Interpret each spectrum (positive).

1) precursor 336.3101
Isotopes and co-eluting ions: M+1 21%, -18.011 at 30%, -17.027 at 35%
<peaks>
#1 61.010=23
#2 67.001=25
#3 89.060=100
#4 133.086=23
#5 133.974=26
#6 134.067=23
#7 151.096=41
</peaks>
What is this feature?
Tentatively Triethylene Glycol Monododecyl Ether, CCCCCCCCCCCCOCCOCCOCCO or a related isomer (C18H38O4, [M+NH4]+). (p = 0.50). Retention time: 3.2 min. Collision energy 30.
Peak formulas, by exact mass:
- 151.096 C6H15O4+ (loss of C12H27N)
Possible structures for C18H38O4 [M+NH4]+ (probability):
- Triethylene Glycol Monododecyl Ether, CCCCCCCCCCCCOCCOCCOCCO 23%
- something else 77%

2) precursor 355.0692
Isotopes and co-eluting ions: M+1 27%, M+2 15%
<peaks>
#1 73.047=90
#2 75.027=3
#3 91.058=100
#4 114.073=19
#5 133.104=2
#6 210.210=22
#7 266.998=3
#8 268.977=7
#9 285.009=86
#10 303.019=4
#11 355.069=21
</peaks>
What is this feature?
Reads as siloxane background ion. (p = 0.95). Retention time: 3.2 min. Collision energy 30.

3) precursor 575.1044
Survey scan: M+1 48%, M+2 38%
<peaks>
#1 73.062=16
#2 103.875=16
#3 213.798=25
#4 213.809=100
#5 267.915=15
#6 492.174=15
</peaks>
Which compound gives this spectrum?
Reads as inorganic or metal-containing ion. (p = 0.65). Retention time: 3.2 min. Collision energy 30.

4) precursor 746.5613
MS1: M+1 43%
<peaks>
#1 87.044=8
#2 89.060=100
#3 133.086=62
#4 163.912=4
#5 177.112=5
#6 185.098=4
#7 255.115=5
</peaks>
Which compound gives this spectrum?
Tentatively CCCCCCCCCCCCCOCCOCCOCCOCCOCCOCCOCCOCCOCCOCCOCCOCCO or a related isomer (C37H76O13, [M+NH4]+). Class: Organooxygen compounds. (p = 0.52). Retention time: 3.2 min. Collision energy 30.
Peak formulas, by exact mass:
- 87.044 C4H7O2+
- 89.060 C4H9O2+
- 133.086 C6H13O3+
- 177.112 C8H17O4+
Possible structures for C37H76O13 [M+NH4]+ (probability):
- CCCCCCCCCCCCCOCCOCCOCCOCCOCCOCCOCCOCCOCCOCCOCCOCCO 41%
- CC(C)CCCCCCCCCCOCCOCCOCCOCCOCCOCCOCCOCCOCCOCCOCCOCCO 4%
- something else 55%

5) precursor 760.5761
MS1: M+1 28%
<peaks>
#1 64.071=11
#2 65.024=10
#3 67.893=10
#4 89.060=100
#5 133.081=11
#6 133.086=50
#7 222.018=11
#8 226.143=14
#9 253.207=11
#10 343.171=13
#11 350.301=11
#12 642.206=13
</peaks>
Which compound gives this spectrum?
Tentatively CCCCCCCCCCCCCCOCCOCCOCCOCCOCCOCCOCCOCCOCCOCCOCCOCCO or a related isomer (C38H78O13, [M+NH4]+). Class: Organooxygen compounds. This scan alone may not settle the call. (p = 0.59). Retention time: 3.2 min. Collision energy 30.
Peak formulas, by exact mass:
- 65.024 CH5O3+
- 89.060 C4H9O2+
- 133.086 C6H13O3+
Possible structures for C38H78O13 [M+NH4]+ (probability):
- CCCCCCCCCCCCCCOCCOCCOCCOCCOCCOCCOCCOCCOCCOCCOCCOCCO 59%
- something else 41%

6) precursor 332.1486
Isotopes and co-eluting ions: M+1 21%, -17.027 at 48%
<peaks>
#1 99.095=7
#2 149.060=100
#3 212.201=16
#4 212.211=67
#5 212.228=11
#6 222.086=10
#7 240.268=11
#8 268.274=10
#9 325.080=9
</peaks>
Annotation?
Tentative composition C18H22NO5+. Retention time: 3.2 min. Collision energy 30.

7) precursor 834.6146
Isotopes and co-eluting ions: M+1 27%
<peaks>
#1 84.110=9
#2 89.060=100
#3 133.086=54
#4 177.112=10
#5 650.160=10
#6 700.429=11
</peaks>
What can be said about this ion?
Tentatively CCCCCCCCCCCCCOCCOCCOCCOCCOCCOCCOCCOCCOCCOCCOCCOCCOCCOCCO or a related isomer (C41H84O15, [M+NH4]+). (p = 0.51). Retention time: 3.2 min. Collision energy 30.
Peak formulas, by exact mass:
- 89.060 C4H9O2+
- 133.086 C6H13O3+
- 177.112 C8H17O4+
Possible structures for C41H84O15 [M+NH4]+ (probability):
- CCCCCCCCCCCCCOCCOCCOCCOCCOCCOCCOCCOCCOCCOCCOCCOCCOCCOCCO 39%
- something else 61%

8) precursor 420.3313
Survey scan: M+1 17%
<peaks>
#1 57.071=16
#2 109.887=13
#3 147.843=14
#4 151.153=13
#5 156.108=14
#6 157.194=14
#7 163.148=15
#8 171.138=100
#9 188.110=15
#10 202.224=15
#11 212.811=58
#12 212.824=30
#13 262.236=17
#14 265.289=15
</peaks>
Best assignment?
Tentative composition C22H46NO6+. Retention time: 3.2 min. Collision energy 30.

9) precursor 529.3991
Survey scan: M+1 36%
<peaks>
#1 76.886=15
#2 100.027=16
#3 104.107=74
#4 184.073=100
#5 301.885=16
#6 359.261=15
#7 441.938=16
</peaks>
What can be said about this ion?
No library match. Ranked ion formulas (unconfirmed): C32H53N2O4+ (score 0.41, explains 59%). By mass alone: 104.107 C5H14NO+. Commonly read as 104.107 (choline), though other structures fit. Retention time: 3.2 min. Collision energy 30.

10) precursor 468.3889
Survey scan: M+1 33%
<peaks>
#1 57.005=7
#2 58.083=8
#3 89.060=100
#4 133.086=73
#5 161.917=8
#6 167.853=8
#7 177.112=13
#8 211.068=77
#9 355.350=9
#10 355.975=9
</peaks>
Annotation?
Tentative composition C24H54NO7+. This spectrum alone may not be enough to confirm it. (p = 0.79). Retention time: 3.2 min. Collision energy 30.
Possible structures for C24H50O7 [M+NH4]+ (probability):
- CCCCCCCCCCOCC(C)OCC(C)OCCOCCOCCOCCO (in silico) 11%
- something else 89%

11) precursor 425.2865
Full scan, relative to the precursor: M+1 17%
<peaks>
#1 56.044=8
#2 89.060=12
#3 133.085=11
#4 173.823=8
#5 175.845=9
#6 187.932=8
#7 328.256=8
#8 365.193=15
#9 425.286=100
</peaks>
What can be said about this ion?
Tentative composition C22H42NaO6+. Retention time: 3.2 min. Collision energy 30.

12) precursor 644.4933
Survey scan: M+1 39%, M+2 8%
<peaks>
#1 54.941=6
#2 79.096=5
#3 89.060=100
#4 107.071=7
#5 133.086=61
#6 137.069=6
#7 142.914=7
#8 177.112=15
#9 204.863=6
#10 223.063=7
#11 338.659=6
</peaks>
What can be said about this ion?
Likely formula C32H66O11 ([M+NH4]+, ion C32H70NO11+). Class: Organooxygen compounds. (p = 0.85). Retention time: 3.3 min. Collision energy 30.
Peak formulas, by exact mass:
- 89.060 C4H9O2+
- 107.071 C4H11O3+
- 133.086 C6H13O3+
- 177.112 C8H17O4+
Possible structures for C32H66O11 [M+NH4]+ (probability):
- CCCCCCCCCCCCOCCOCCOCCOCCOCCOCCOCCOCCOCCOCCO 20%
- CC(C)CC(C)CC(CC(C)C)OCCOCCOCCOCCOCCOCCOCCOCCOCCOCCO 6%
- CCCCCCCCCCC(C)OCCOCCOCCOCCOCCOCCOCCOCCOCCOCCO (in silico) 4%
- something else 70%

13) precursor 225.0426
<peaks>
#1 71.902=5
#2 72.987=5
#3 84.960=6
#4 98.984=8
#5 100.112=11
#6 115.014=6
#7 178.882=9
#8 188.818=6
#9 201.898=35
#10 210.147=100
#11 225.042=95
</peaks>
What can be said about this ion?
Reads as inorganic or metal-containing ion. This scan alone may not settle the call. (p = 0.78) The spectrum may be mixed. Retention time: 3.3 min. Collision energy 30.

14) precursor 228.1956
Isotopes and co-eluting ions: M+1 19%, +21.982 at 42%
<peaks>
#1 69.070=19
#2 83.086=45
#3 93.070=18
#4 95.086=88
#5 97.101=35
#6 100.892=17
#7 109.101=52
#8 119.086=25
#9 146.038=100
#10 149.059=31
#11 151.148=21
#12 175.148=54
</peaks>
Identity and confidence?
Ion formula C13H26NO2+; adduct and structure open. (p = 1.00). Retention time: 3.3 min. Collision energy 30.
Peak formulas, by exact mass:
- 69.070 C5H9+ (loss of C8H17NO2)
- 83.086 C6H11+ (loss of C7H15NO2)
- 93.070 C7H9+ (loss of C6H17NO2)
- 95.086 C7H11+ (loss of C6H15NO2)
- 97.101 C7H13+ (loss of C6H13NO2)
- 109.101 C8H13+ (loss of C5H13NO2)
- 119.086 C9H11+ (loss of C4H15NO2)
- 151.148 C11H19+ (loss of C2H7NO2)
- 175.148 C13H19+ (loss of 2 H2O + NH3)

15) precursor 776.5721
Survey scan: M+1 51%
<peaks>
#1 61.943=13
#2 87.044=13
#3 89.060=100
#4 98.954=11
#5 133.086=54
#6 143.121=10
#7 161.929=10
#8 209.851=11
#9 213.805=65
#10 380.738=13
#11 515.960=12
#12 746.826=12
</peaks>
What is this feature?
Tentative composition C38H82NO14+. This spectrum alone may not be enough to confirm it. (p = 0.73). Retention time: 3.3 min. Collision energy 30.
Peak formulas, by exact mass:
- 87.044 C4H7O2+
- 89.060 C4H9O2+
- 133.086 C6H13O3+
Possible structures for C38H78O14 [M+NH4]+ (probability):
- CCCCCCCCCCCCOCCOCCOCCOCCOCCOCCOCCOCCOCCOCCOCCOCCOCCO 23%
- something else 77%

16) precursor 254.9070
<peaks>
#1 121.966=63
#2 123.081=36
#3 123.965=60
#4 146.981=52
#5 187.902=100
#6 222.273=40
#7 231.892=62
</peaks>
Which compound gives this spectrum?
Reads as inorganic or metal-containing ion. (p = 0.80). Retention time: 3.3 min. Collision energy 30.

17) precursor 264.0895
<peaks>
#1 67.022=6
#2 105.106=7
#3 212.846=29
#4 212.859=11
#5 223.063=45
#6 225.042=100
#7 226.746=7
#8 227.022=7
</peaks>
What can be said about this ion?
Reads as siloxane background ion. (p = 0.95). Retention time: 3.3 min. Collision energy 30.

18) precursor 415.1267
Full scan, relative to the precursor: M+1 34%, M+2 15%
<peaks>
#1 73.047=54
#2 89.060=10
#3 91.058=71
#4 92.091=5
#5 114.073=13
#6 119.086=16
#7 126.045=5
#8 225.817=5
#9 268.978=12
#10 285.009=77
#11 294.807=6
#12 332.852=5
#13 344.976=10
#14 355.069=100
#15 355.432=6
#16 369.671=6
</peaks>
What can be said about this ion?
Reads as siloxane background ion. (p = 0.95). Retention time: 3.3 min. Collision energy 30.

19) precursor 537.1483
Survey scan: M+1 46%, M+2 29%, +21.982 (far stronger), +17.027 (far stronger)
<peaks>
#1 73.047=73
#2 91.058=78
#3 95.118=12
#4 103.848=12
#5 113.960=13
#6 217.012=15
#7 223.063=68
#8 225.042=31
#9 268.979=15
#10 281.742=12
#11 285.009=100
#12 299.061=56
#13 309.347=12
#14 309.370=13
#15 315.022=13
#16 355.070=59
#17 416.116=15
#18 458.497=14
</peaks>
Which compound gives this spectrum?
Reads as siloxane background ion. (p = 0.95). Retention time: 3.3 min. Collision energy 30.

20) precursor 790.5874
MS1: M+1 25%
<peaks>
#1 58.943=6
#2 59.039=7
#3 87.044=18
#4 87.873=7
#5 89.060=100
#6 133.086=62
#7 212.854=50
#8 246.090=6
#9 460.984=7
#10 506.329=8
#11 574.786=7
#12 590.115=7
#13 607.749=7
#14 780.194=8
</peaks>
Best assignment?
Tentative composition C39H84NO14+. This spectrum alone may not be enough to confirm it. (p = 0.75). Retention time: 3.3 min. Collision energy 30.
Peak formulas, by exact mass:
- 87.044 C4H7O2+
- 89.060 C4H9O2+
- 133.086 C6H13O3+
Possible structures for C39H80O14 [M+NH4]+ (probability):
- CCCCCCCCCCCCCOCCOCCOCCOCCOCCOCCOCCOCCOCCOCCOCCOCCOCCO 19%
- CC(C)CCCCCCCCCCOCCOCCOCCOCCOCCOCCOCCOCCOCCOCCOCCOCCOCCO 3%
- something else 78%

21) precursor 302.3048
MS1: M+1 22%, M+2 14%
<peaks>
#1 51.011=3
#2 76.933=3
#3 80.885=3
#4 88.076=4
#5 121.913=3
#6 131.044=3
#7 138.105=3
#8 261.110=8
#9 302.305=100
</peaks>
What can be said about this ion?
Tentative composition C18H40NO2+. Retention time: 3.3 min. Collision energy 30.

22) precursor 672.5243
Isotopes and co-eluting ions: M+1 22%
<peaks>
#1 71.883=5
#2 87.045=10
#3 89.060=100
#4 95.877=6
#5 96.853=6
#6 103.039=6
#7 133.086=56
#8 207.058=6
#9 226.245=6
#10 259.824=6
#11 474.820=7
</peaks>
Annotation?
Tentatively CCCCCCCCCCCCCCOCCOCCOCCOCCOCCOCCOCCOCCOCCOCCO or a related isomer (C34H70O11, [M+NH4]+). Class: Organooxygen compounds. (p = 0.52). Retention time: 3.3 min. Collision energy 30.
Peak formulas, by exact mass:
- 87.045 C4H7O2+
- 89.060 C4H9O2+
- 103.039 C4H7O3+
- 133.086 C6H13O3+
Possible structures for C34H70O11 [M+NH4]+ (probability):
- CCCCCCCCCCCCCCOCCOCCOCCOCCOCCOCCOCCOCCOCCOCCO 38%
- something else 62%

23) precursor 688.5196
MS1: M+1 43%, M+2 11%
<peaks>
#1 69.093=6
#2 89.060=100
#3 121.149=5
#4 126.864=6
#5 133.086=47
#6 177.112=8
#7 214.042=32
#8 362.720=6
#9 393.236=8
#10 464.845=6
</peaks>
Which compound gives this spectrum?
Tentatively CCCCCCCCCCCCOCCOCCOCCOCCOCCOCCOCCOCCOCCOCCOCCO or a related isomer (C34H70O12, [M+NH4]+). Class: Organooxygen compounds. (p = 0.52). Retention time: 3.3 min. Collision energy 30.
Peak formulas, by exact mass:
- 89.060 C4H9O2+
- 133.086 C6H13O3+
- 177.112 C8H17O4+
Possible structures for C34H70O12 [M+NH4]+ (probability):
- CCCCCCCCCCCCOCCOCCOCCOCCOCCOCCOCCOCCOCCOCCOCCO 38%
- something else 62%

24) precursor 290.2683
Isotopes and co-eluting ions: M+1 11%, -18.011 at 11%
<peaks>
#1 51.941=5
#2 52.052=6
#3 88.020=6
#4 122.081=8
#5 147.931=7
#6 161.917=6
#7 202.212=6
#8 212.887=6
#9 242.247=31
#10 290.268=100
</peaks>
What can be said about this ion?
Tentative composition C16H36NO3+. This scan alone may not settle the call. Retention time: 3.3 min. Collision energy 30.

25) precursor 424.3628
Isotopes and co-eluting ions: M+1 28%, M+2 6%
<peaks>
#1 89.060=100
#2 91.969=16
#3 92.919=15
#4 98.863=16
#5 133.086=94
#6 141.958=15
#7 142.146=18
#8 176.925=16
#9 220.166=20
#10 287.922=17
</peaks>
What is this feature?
Tentatively Laureth-5, CCCCCCCCCCCCOCCOCCOCCOCCOCCO or a related isomer (C22H46O6, [M+NH4]+). (p = 0.55). Retention time: 3.3 min. Collision energy 30.
Possible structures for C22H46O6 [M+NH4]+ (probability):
- Laureth-5, CCCCCCCCCCCCOCCOCCOCCOCCOCCO 16%
- something else 84%

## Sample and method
Mass spectrometer: Thermo Q Exactive HF-X Orbitrap
Run type: pooled QC
Method: reversed phase C30, polarity switching
This injection: material: Blood (plasma); sample source: Plasma VLDL Fraction; sec fraction: QC Pool; chromatography: Reversed phase; Thermo Accucore C30 (150 x 2.1 mm, 2.6 µm)
Data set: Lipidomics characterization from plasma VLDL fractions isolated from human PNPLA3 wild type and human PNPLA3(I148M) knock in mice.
